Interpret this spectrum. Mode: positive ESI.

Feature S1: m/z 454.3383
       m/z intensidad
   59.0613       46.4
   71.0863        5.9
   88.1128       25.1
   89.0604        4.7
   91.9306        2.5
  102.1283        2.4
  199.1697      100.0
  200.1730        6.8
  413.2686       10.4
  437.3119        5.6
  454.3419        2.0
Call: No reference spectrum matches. Ranked ion formulas (unconfirmed): C23H44N5O4+, score 0.81. The first would be C23H43N5O4 as [M+H]+. Assuming C23H44N5O4+: peaks explained: 437.3119 C23H41N4O4+, 199.1697 C12H23O2+, 88.1128 C5H14N+, 71.0863 C5H11+, 59.0613 C2H7N2+. Retention 2.6 min.

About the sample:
Organism or sample type: Homo sapiens
Acquired on: Q-Exactive
Preparation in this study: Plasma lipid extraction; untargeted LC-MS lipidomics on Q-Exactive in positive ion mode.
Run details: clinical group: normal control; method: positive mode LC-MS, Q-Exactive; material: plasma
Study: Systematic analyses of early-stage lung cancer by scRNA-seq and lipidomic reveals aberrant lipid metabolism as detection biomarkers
